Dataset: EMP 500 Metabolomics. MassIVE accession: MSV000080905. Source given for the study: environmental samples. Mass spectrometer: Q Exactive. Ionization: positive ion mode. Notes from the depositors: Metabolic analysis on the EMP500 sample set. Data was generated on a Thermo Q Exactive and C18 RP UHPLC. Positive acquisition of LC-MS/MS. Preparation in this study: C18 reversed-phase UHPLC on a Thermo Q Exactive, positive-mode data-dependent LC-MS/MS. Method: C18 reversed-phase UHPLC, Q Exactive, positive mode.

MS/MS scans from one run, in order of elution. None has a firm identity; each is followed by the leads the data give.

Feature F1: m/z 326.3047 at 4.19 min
[56.050 283] (C3H6N+)
[81.070 269] (C6H9+)
[86.060 427] (C4H8NO+)
[89.060 739]
[95.085 317] (C7H11+)
[133.086 372]
[209.117 425]
[237.112 460]
[278.283 250] (C19H36N+ (loss of CH4O2))
[308.294 999] (C20H38NO+ (loss of H2O))
Interpretation: Tentatively the lipid SPB 20:2;O2 (C20H39NO2, [M+H]+).

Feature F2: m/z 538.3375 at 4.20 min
[134.096 999] (C9H12N+)
[162.091 124] (C10H12NO+)
[190.086 94] (C11H12NO2+)
[233.165 276] (C14H21N2O+)
[261.160 280] (C15H21N2O2+)
[282.279 63] (C18H36NO+)
[342.218 146] (C20H28N3O2+)
[391.199 71]
[422.244 287] (C25H32N3O3+)
[521.313 137] (C30H41N4O4+ (loss of NH3))
Interpretation: Ion formula probably C30H44N5O4+.

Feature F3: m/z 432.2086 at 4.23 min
[89.060 175] (C4H9O2+)
[119.085 106] (C9H11+)
[133.065 364] (C9H9O+)
[133.086 116] (C6H13O3+)
[170.964 122]
[309.209 213]
[313.204 373]
[331.215 105]
[391.182 999] (C15H27N4O8+ (loss of C2H3N))
[409.193 790]
Interpretation: Ion formula probably C17H30N5O8+. This spectrum alone may not be enough to confirm it.

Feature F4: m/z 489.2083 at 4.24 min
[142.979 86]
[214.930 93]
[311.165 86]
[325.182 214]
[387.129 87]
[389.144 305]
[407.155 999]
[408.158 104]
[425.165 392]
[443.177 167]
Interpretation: No confident match or formula.

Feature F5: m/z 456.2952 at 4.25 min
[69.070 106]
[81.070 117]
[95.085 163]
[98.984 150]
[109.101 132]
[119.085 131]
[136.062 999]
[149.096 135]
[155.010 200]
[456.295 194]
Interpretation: Low-mass fragments fit 149.096 C10H13O+, 119.085 C9H11+, 109.101 C8H13+, 95.085 C7H11+, 81.070 C6H9+, 69.070 C5H9+.

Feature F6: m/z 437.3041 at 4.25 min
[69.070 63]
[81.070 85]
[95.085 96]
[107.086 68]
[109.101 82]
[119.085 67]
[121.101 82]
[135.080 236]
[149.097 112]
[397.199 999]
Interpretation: The ion is C29H41O3+. This scan alone may not settle the call. Much of the strong signal is not assigned to this ion.

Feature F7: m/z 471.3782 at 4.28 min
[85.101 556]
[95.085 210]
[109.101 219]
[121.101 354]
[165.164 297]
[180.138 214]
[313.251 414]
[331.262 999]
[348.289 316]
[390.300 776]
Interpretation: Low-mass fragments fit 165.164 C12H21+, 121.101 C9H13+, 109.101 C8H13+, 95.085 C7H11+, 85.101 C6H13+.

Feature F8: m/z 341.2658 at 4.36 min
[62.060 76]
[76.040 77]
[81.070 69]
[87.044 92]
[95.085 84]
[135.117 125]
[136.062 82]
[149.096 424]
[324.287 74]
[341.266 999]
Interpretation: Low-mass fragments fit 135.117 C10H15+, 95.085 C7H11+, 87.044 C4H7O2+, 81.070 C6H9+, 76.040 C2H6NO2+, 62.060 C2H8NO+.

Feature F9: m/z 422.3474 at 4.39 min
[69.070 393] (C5H9+)
[81.070 633] (C6H9+)
[83.086 490] (C6H11+)
[95.086 805] (C7H11+)
[97.101 351] (C7H13+)
[109.101 583] (C8H13+)
[113.964 624]
[149.096 999] (C10H13O+)
[153.055 381] (C8H9O3+)
[335.188 403]
Interpretation: Ion formula probably C22H48NO6+. Another ion of the same compound would help confirm this.

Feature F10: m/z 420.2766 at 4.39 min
[69.070 242] (C5H9+)
[81.070 215] (C6H9+)
[95.085 299] (C7H11+)
[120.011 450] (C3H6NO2S+)
[122.027 550] (C3H8NO2S+)
[135.080 255] (C9H11O+)
[179.037 999] (C6H11O4S+)
[196.064 695] (C6H14NO4S+)
[312.252 230] (C18H34NO3+)
[344.225 470] (C18H34NO3S+ (loss of C3H8O2))
Interpretation: Likely formula C21H41NO5S ([M+H]+, ion C21H42NO5S+). Class: Carboxylic acids and derivatives.
Structure candidates for C21H41NO5S [M+H]+, most likely first: CCCCCCCCCCCCCCC(=O)NC(CSCC(O)CO)C(=O)O (in silico), p=23% | other, p=77%

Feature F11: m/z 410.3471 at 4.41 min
[57.034 452] (C3H5O+)
[57.070 74] (C4H9+)
[69.070 99] (C5H9+)
[71.086 69] (C5H11+)
[75.044 999] (C3H7O2+)
[83.086 126] (C6H11+)
[97.101 151] (C7H13+)
[110.081 101]
[111.117 69] (C8H15+)
[301.273 288] (C18H37O3+)
Interpretation: [M+NH4]+ of C21H44O6; a weak lead is 3-[2-[2-(2-dodecoxyethoxy)ethoxy]ethoxy]propane-1,2-diol, CCCCCCCCCCCCOCCOCCOCCOCC(O)CO or something close to it.

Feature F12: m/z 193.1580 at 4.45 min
[81.070 262] (C6H9+)
[95.085 473] (C7H11+ (loss of C6H10O))
[109.101 250] (C8H13+ (loss of C5H8O))
[119.086 265] (C9H11+ (loss of C4H10O))
[133.101 307] (C10H13+ (loss of C3H8O))
[135.044 404]
[147.117 192] (C11H15+ (loss of C2H6O))
[149.132 171] (C11H17+ (loss of C2H4O))
[175.148 966] (C13H19+ (loss of H2O))
[193.159 999] (C13H21O+ precursor)
Interpretation: Likely formula C13H20O ([M+H]+, ion C13H21O+).

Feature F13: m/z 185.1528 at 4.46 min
[55.055 286] (C4H7+)
[69.070 800] (C5H9+)
[81.070 324] (C6H9+)
[83.086 882] (C6H11+)
[93.070 431] (C7H9+ (loss of C4H12O2))
[97.065 273] (C6H9O+ (loss of C5H12O))
[107.085 331] (C8H11+ (loss of C3H10O2))
[121.101 254] (C9H13+ (loss of C2H8O2))
[149.133 999] (C11H17+ (loss of 2 H2O))
[167.143 359] (C11H19O+ (loss of H2O))
Interpretation: [M+H]+ of C11H20O2; probably delta-Undecalactone, CCCCCCC1CCCC(=O)O1 or a near isomer.
Structure candidates, most likely first: delta-Undecalactone, CCCCCCC1CCCC(=O)O1 as [M+H]+, p=31% | 11-hydroxyundecanoic acid, O=C(O)CCCCCCCCCCO as [M+H-H2O]+, p=6% | CCCCCCC1(C)CCC(=O)O1 as [M+H]+, p=4% | other, p=59%

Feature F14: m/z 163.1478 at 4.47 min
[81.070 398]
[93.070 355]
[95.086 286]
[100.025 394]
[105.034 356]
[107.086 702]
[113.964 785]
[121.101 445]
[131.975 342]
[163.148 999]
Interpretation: The ion is C12H19+. This scan alone may not settle the call.

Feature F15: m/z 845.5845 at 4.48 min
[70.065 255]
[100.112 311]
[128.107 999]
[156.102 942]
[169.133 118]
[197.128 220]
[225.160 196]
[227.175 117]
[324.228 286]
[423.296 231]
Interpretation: Low-mass fragments fit 100.112 C6H14N+, 70.065 C4H8N+. Often a marker: 70.065 (proline immonium); isomers are possible.

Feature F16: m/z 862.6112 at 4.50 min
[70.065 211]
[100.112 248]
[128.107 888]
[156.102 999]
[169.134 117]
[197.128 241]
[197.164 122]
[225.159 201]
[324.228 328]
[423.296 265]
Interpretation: Low-mass fragments fit 100.112 C6H14N+, 70.065 C4H8N+. Often a marker: 70.065 (proline immonium); isomers are possible.

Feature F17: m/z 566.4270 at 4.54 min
[86.096 871] (C5H12N+)
[154.159 96] (C10H20N+)
[199.180 643] (C11H23N2O+)
[227.175 999] (C12H23N2O2+)
[267.243 159] (C16H31N2O+)
[295.237 199] (C17H31N2O2+)
[340.259 476] (C18H34N3O3+)
[408.322 104] (C23H42N3O3+)
[425.348 125] (C23H45N4O3+)
[453.343 222] (C24H45N4O4+)
Interpretation: [M+H]+ of C30H55N5O5; a weak lead is Viscumamide, CCC(C)C1NC(=O)C(CC(C)C)NC(=O)C(C(C)CC)NC(=O)C(CC(C)C)NC(=O)C(CC(C)C)NC1=O or something close to it. Class: Carboxylic acids and derivatives.
Structure candidates for C30H55N5O5 [M+H]+, most likely first: CC(C)CC1NC(=O)C(CC(C)C)NC(=O)C(CC(C)C)NC(=O)C(CC(C)C)NC(=O)C(CC(C)C)NC1=O, p=19% | Viscumamide, CCC(C)C1NC(=O)C(CC(C)C)NC(=O)C(C(C)CC)NC(=O)C(CC(C)C)NC(=O)C(CC(C)C)NC1=O, p=13% | Clavatustide C, CCC(C)C1NC(=O)C(CC(C)C)NC(=O)C(CC(C)C)NC(=O)C(CC(C)C)NC(=O)C(C(C)CC)NC1=O, p=7% | Cyclo-(L-Ile-Leu-Leu-Leu-Leu), CCC(C)C1NC(=O)C(CC(C)C)NC(=O)C(CC(C)C)NC(=O)C(CC(C)C)NC(=O)C(CC(C)C)NC1=O, p=7% | other, p=54%

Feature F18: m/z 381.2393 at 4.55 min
[57.034 140] (C3H5O+)
[57.070 138] (C4H9+)
[69.070 186] (C5H9+)
[71.086 106] (C5H11+)
[83.086 185] (C6H11+)
[97.101 203] (C7H13+)
[98.984 390] (H4O4P+)
[113.000 749] (CH6O4P+)
[155.010 713] (C3H8O5P+)
[169.026 999] (C4H10O5P+)
Interpretation: Ion formula probably C18H38O6P+.

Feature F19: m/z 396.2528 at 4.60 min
[69.070 121] (C5H9+)
[81.070 207] (C6H9+)
[88.039 69] (C3H6NO2+)
[95.085 211] (C7H11+)
[109.101 181] (C8H13+)
[113.964 153]
[121.065 999] (C8H9O+)
[134.045 313]
[351.196 464] (C23H27O3+ (loss of C2H7N))
[355.225 65] (C23H31O3+ (loss of C2H3N))
Interpretation: Ion formula probably C25H34NO3+.

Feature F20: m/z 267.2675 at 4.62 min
[67.055 353] (C5H7+)
[69.070 333] (C5H9+)
[71.049 261] (C4H7O+)
[81.070 733] (C6H9+)
[83.086 357] (C6H11+)
[95.085 999] (C7H11+)
[97.101 377] (C7H13+)
[109.101 499] (C8H13+)
[123.117 195] (C9H15+)
[267.268 232] (C18H35O+ precursor)
Interpretation: Tentatively the lipid FOH 18:2 (C18H34O, [M+H]+).

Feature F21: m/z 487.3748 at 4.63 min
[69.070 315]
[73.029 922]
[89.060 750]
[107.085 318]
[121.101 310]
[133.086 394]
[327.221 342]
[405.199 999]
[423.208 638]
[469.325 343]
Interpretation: Low-mass fragments fit 121.101 C9H13+, 107.085 C8H11+, 89.060 C4H9O2+, 73.029 C3H5O2+, 69.070 C5H9+. Often a marker: 89.060 (polyethylene glycol unit); isomers are possible.

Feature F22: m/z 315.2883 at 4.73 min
[57.034 535] (C3H5O+)
[69.070 302] (C5H9+)
[75.044 999] (C3H7O2+)
[81.070 187] (C6H9+)
[83.086 185] (C6H11+)
[95.086 153] (C7H11+)
[97.101 229] (C7H13+)
[119.085 330] (C9H11+)
[149.060 140]
[279.231 186]
Interpretation: Likely the lipid MG O-16:1 (C19H38O3, [M+H]+).

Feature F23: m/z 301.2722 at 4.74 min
[57.070 652] (C4H9+)
[69.070 505] (C5H9+)
[71.086 471] (C5H11+)
[76.039 999]
[81.070 567] (C6H9+)
[83.086 557] (C6H11+)
[95.085 606] (C7H11+)
[97.101 452] (C7H13+)
[109.101 407] (C8H13+)
[135.117 426] (C10H15+)
Interpretation: Likely formula C18H36O3 ([M+H]+, ion C18H37O3+). Class: Fatty Acyls.

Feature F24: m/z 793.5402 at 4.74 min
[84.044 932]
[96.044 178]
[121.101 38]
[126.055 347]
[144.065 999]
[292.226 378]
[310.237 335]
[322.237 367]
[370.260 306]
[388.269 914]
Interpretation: Low-mass fragments fit 144.065 C6H10NO3+, 84.044 C4H6NO+. Often a marker: 84.044 (glutamate or glutamine fragment); isomers are possible.

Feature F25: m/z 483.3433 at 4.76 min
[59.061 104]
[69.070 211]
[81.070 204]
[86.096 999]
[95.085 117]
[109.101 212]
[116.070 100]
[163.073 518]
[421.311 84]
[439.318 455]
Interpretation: Low-mass fragments fit 116.070 C5H10NO2+, 109.101 C8H13+, 95.085 C7H11+, 86.096 C5H12N+, 81.070 C6H9+, 69.070 C5H9+, 59.061 C2H7N2+. Often a marker: 86.096 (leucine or isoleucine immonium); isomers are possible.

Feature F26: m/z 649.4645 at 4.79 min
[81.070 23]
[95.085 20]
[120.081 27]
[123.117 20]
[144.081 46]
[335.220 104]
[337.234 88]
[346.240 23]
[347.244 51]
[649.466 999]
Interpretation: Low-mass fragments fit 144.081 C10H10N+, 123.117 C9H15+, 120.081 C8H10N+, 95.085 C7H11+, 81.070 C6H9+. Often a marker: 120.081 (phenylalanine immonium); isomers are possible.

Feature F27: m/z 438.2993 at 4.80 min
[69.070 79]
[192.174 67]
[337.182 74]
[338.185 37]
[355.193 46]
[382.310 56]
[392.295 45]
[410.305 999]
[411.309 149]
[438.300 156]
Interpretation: Candidate ion formulas, none certain: C28H40NO3+ 0.77. The first would be C28H39NO3 as [M+H]+. If C28H40NO3+: main product ions: 410.305 C27H40NO2+, 392.295 C27H38NO+, 382.310 C26H40NO+, 192.174 C13H22N+, 69.070 C5H9+. Neutral losses: CO to 410.305.

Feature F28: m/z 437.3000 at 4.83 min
[135.080 999] (C9H11O+)
[136.084 40]
[149.096 175] (C10H13O+)
[159.117 36]
[175.112 159] (C12H15O+)
[219.174 174] (C15H23O+)
[243.174 75] (C17H23O+)
[261.184 212] (C17H25O2+)
[410.305 67]
[437.302 57] (C27H42NaO3+ precursor)
Interpretation: Ion formula probably C27H42NaO3+. Another ion of the same compound would help confirm this.

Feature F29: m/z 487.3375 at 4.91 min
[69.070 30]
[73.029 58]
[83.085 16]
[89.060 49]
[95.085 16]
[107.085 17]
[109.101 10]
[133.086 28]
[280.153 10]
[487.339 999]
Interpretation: Candidate ion formulas, none certain: C25H47N2O7+ 0.22. Low-mass fragments fit 109.101 C8H13+, 107.085 C8H11+, 95.085 C7H11+, 89.060 C4H9O2+, 83.085 C6H11+, 73.029 C3H5O2+, 69.070 C5H9+. Often a marker: 89.060 (polyethylene glycol unit); isomers are possible.

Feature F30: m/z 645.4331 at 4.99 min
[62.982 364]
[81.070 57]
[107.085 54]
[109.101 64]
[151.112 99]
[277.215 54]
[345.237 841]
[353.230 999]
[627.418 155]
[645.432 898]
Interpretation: Ion formula probably C36H62NaO8+. This scan alone may not settle the call.

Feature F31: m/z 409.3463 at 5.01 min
[69.070 698] (C5H9+)
[81.070 697] (C6H9+)
[85.101 915] (C6H13+)
[95.085 999] (C7H11+)
[109.101 807] (C8H13+)
[121.101 558] (C9H13+)
[184.133 578]
[226.143 584]
[280.226 821]
[409.344 510] (C29H45O+ precursor)
Interpretation: Ion formula probably C29H45O+.

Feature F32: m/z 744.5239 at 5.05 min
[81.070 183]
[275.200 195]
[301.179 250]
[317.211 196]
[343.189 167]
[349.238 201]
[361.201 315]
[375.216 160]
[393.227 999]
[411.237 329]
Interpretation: Candidate ion formulas, none certain: C40H74NO11+ 0.44. Low-mass fragments fit 81.070 C6H9+.

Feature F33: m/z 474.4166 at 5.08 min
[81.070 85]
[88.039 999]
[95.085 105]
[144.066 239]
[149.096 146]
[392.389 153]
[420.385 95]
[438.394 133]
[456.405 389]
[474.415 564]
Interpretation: Candidate ion formulas, none certain: C27H56NO5+ 0.84. The first would be C27H55NO5 as [M+H]+. If C27H56NO5+: main product ions: 456.405 C27H54NO4+, 438.394 C27H52NO3+, 420.385 C27H50NO2+, 392.389 C26H50NO+, 149.096 C10H13O+, 144.066 C6H10NO3+, 95.085 C7H11+, 88.039 C3H6NO2+, 81.070 C6H9+.

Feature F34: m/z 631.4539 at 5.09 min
[67.054 20]
[81.070 25]
[93.070 19]
[95.085 68] (C7H11+)
[121.101 21]
[351.214 47] (C18H32NaO5+)
[353.230 999] (C18H34NaO5+)
[354.233 71]
[613.447 83] (C36H62NaO6+ (loss of H2O))
[631.455 854] (C36H64NaO7+ precursor)
Interpretation: Likely formula C36H64O7 ([M+Na]+, ion C36H64NaO7+). Another ion of the same compound would help confirm this.
